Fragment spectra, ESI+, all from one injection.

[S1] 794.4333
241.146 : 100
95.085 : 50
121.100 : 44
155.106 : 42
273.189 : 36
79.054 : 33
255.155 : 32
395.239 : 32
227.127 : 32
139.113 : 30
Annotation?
Unknown. Elutes at 161 s.

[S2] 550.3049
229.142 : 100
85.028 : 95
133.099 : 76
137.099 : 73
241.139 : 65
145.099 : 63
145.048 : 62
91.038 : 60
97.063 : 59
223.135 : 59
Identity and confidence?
Small ions: 91.038 C3H7O3+. Elutes at 165 s.

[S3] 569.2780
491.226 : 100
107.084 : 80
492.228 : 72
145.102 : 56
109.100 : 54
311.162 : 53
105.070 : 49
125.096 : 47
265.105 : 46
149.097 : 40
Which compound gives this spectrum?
Precursor loses C6H6 to 491.226. Elutes at 176 s.

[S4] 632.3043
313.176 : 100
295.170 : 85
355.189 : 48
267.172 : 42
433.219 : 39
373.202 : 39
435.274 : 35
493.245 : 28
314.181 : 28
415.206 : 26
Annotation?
Ion formula probably C33H46NO11+. Elutes at 177 s.

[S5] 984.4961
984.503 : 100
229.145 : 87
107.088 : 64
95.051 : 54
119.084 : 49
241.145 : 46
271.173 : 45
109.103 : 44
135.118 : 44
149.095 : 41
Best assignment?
Small ions: 135.118 C10H15+, 95.051 C6H7O+. Elutes at 178 s.

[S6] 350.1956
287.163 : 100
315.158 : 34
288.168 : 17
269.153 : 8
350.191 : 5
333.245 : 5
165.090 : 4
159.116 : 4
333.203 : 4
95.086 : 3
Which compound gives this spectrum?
Assigned ions: 315.158 C19H23O4+, 287.163 C18H23O3+, 269.153 C18H21O2+, 165.090 C10H13O2+. Ion formula probably C19H28NO5+. Elutes at 186 s.

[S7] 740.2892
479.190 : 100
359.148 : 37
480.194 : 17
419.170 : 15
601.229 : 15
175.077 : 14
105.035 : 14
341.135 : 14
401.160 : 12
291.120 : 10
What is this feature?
Likely Kansuinine B, C=C1C(OC(=O)c2ccccc2)C(O)C(=O)C(C)(C)C2OC2C(C)C(=O)C2(OC(C)=O)C(C1OC(=O)c1ccccc1)C(OC(C)=O)C(C)(O)C2O or a close isomer (C38H42O14, [M+NH4]+). Elutes at 187 s.
Structure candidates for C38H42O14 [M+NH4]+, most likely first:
30% Kansuinine B, C=C1C(OC(=O)c2ccccc2)C(O)C(=O)C(C)(C)C2OC2C(C)C(=O)C2(OC(C)=O)C(C1OC(=O)c1ccccc1)C(OC(C)=O)C(C)(O)C2O
6% kansuinin C, C=C1C(OC(=O)c2ccccc2)C(O)C(=O)C(C)(C)C2OC2C(C)C(=O)C2(O)C(C1OC(=O)c1ccccc1)C(OC(C)=O)C(C)(O)C2OC(C)=O
64% none of these

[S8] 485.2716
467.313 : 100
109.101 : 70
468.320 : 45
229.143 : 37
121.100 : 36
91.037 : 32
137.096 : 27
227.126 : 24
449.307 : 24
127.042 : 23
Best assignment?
Small ions: 109.101 C8H13+, 91.037 C3H7O3+. Elutes at 193 s.

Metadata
Organism: Euphorbia cyparissias
Instrument: Maxis II q-TOF
Preparation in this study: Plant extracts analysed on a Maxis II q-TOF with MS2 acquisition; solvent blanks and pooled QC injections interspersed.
Project: Various plant parts
